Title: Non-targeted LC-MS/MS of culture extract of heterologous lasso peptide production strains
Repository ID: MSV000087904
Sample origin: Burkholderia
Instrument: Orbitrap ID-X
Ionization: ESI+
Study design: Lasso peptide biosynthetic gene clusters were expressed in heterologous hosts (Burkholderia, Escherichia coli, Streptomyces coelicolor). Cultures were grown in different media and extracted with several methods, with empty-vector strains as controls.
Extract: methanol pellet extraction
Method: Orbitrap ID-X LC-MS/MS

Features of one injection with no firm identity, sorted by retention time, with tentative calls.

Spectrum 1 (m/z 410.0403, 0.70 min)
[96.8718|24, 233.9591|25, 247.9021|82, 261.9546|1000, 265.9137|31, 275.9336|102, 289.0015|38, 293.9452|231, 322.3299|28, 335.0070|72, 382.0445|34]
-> Likely inorganic or metal-containing ion. (p = 0.80)

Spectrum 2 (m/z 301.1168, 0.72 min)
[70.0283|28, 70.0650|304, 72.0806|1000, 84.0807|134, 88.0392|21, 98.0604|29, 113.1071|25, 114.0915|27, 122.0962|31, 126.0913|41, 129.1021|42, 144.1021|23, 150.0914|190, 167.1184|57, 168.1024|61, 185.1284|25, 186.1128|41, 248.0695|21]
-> Small ions: 168.1024 C9H14NO2+, 167.1184 C9H15N2O+, 150.0914 C9H12NO+, 84.0807 C5H10N+, 72.0806 C4H10N+, 70.0650 C4H8N+.

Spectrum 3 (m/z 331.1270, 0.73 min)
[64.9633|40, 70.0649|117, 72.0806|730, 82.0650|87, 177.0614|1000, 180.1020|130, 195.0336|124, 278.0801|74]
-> Small ions: 82.0650 C5H8N+, 72.0806 C4H10N+, 70.0649 C4H8N+.

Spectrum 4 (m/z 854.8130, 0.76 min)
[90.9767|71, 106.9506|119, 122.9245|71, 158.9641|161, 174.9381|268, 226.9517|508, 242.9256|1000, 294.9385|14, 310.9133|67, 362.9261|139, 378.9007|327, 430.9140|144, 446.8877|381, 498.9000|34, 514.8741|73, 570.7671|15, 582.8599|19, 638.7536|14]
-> Probably not a sample metabolite as such: salt cluster ion, C12H12O24Na12K+. (p = 0.93)

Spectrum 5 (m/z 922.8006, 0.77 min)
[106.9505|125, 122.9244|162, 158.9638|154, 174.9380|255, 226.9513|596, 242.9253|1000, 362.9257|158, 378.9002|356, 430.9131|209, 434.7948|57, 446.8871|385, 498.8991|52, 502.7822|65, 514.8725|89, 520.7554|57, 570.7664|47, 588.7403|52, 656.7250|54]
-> Probably not a sample metabolite as such: salt cluster ion, C13H9O22F6Na11K+. (p = 0.90)

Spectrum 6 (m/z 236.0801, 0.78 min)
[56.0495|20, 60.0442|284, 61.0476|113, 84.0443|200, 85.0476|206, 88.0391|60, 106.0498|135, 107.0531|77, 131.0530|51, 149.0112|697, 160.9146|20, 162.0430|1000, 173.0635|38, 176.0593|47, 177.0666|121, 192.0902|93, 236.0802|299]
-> Small ions: 106.0498 C3H8NO3+, 88.0391 C3H6NO2+, 84.0443 C4H6NO+, 60.0442 C2H6NO+.

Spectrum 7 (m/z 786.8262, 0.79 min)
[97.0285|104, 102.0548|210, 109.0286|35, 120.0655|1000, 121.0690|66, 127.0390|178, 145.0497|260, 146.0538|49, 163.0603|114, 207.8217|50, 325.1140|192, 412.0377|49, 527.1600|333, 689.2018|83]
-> Probably not a sample metabolite as such: salt cluster ion, C11H7O18F6Na9K+. A better scan would help confirm this. (p = 0.89)

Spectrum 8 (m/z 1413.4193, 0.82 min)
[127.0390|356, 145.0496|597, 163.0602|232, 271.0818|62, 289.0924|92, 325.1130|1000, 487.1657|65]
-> Small ions: 163.0602 C6H11O5+, 145.0496 C6H9O4+, 127.0390 C6H7O3+.
